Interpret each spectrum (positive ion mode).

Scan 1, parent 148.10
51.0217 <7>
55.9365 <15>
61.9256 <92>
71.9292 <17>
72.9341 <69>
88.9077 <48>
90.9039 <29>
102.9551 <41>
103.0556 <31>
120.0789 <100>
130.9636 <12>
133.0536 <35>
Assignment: Likely inorganic or metal-containing ion. A better scan would help confirm this. Confidence 0.78. RT 2.7 min.

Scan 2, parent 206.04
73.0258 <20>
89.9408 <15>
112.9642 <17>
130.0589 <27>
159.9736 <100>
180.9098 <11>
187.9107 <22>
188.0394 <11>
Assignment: Likely inorganic or metal-containing ion. A better scan would help confirm this. Confidence 0.78. RT 2.7 min.

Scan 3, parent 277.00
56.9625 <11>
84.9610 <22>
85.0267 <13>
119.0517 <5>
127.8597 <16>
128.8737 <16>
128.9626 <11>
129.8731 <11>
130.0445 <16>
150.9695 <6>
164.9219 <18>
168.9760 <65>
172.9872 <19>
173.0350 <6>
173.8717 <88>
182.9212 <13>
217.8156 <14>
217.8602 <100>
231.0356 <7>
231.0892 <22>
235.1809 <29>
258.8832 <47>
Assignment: Likely inorganic or metal-containing ion. A better scan would help confirm this. Confidence 0.78. RT 2.8 min.

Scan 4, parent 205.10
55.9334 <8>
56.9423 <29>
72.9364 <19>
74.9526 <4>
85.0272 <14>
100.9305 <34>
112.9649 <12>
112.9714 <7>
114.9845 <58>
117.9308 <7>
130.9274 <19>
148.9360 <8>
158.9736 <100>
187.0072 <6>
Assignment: Likely inorganic or metal-containing ion. Confidence 0.80. RT 2.8 min.

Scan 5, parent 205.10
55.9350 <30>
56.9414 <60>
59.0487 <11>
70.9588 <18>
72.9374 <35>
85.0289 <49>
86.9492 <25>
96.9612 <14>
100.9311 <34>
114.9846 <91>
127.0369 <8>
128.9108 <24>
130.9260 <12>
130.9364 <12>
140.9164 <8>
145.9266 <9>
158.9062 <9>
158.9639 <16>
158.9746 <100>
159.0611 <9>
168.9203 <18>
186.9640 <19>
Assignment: Likely inorganic or metal-containing ion. Confidence 0.80. RT 2.7 min.

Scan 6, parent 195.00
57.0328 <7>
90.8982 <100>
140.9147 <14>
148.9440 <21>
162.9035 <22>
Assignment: Likely inorganic or metal-containing ion. A better scan would help confirm this. Confidence 0.78. RT 2.7 min.

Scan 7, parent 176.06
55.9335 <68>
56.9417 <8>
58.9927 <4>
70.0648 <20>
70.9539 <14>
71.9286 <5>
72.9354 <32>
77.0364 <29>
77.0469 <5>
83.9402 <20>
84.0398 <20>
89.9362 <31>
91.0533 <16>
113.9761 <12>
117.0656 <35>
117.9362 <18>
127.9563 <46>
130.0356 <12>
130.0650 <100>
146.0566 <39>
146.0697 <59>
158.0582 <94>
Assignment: Likely inorganic or metal-containing ion. A better scan would help confirm this. Confidence 0.78. RT 2.7 min.

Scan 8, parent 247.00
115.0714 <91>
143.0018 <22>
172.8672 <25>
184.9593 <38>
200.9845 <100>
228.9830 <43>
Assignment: Likely inorganic or metal-containing ion. A better scan would help confirm this. Confidence 0.78. RT 2.7 min.

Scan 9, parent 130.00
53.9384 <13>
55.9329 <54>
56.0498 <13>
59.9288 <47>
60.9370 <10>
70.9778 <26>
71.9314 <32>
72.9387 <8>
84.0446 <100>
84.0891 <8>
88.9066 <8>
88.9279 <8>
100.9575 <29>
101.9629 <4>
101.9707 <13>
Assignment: Likely inorganic or metal-containing ion. Confidence 0.80. RT 2.7 min.

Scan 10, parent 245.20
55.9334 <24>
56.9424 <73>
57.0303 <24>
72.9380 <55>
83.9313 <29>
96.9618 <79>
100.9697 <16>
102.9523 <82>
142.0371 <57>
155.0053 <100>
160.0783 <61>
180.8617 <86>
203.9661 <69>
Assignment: Likely inorganic or metal-containing ion. A better scan would help confirm this. Confidence 0.78. RT 2.7 min.

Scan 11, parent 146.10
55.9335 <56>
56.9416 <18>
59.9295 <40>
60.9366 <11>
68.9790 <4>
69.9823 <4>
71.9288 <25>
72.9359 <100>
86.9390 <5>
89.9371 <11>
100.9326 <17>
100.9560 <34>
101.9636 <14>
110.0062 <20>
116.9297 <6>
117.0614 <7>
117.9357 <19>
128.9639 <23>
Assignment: Likely inorganic or metal-containing ion. Confidence 0.80. RT 2.8 min.

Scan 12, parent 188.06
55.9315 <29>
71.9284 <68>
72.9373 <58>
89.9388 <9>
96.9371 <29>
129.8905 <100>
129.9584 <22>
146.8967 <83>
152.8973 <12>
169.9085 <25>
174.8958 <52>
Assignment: Likely inorganic or metal-containing ion. A better scan would help confirm this. Confidence 0.78. RT 2.7 min.

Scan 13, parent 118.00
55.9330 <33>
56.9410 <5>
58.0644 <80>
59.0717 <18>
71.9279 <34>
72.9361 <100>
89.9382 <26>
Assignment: Likely inorganic or metal-containing ion. Confidence 0.80. RT 2.8 min.

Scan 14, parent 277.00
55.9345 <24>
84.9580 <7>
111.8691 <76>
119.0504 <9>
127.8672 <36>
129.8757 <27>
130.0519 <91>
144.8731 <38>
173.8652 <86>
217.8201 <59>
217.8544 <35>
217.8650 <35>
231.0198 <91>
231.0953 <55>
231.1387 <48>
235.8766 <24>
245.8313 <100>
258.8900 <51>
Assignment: Likely inorganic or metal-containing ion. A better scan would help confirm this. Confidence 0.78. RT 2.7 min.

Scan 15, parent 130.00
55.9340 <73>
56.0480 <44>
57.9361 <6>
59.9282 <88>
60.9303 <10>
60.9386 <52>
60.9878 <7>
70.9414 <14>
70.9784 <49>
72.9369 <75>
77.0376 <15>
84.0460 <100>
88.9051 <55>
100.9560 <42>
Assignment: Likely inorganic or metal-containing ion. Confidence 0.80. RT 2.8 min.

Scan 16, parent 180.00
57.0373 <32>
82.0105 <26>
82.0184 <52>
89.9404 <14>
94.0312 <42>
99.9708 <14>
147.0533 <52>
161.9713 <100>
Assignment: Likely inorganic or metal-containing ion. A better scan would help confirm this. Confidence 0.78. RT 2.7 min.

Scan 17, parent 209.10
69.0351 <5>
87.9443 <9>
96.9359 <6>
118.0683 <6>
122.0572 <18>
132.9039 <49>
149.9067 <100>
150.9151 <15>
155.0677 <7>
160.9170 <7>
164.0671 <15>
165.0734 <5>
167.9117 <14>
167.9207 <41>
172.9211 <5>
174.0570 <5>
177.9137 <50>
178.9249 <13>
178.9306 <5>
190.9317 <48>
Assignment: Likely inorganic or metal-containing ion. Confidence 0.80. RT 2.7 min.

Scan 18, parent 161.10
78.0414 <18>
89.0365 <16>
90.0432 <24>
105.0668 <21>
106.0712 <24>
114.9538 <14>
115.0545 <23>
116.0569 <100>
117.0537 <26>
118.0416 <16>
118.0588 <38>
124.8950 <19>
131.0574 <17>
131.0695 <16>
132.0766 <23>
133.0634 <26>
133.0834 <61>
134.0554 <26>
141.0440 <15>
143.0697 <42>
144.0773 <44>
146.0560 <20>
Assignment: Likely inorganic or metal-containing ion. A better scan would help confirm this. Confidence 0.78. RT 2.8 min.

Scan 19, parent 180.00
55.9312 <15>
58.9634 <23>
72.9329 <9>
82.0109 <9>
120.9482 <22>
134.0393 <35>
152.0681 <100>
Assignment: Likely inorganic or metal-containing ion. A better scan would help confirm this. Confidence 0.78. RT 2.8 min.

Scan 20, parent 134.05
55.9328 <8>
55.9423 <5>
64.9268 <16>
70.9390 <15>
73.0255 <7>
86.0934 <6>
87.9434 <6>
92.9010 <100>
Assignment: Likely inorganic or metal-containing ion. Confidence 0.80. RT 2.7 min.

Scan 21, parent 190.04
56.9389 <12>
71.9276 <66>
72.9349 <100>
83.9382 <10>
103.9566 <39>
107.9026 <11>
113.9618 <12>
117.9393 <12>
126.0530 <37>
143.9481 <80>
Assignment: Likely inorganic or metal-containing ion. A better scan would help confirm this. Confidence 0.78. RT 2.7 min.

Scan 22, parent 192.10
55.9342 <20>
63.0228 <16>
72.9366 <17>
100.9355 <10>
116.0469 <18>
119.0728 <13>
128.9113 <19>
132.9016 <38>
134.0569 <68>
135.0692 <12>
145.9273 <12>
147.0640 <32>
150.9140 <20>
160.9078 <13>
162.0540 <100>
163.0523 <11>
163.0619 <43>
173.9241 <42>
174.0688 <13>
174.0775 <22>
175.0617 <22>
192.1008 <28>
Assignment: Likely inorganic or metal-containing ion. A better scan would help confirm this. Confidence 0.78. RT 2.7 min.

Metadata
Source: Mus musculus
Instrument: ABI Sciex 5600 TripleTOF
Sample: treatment: untreated control; genotype: wild type; material: serum; chromatography: Reversed phase; ACQUITY UPLC BEH C18 (100 x 2.1mm,1.7um)
Data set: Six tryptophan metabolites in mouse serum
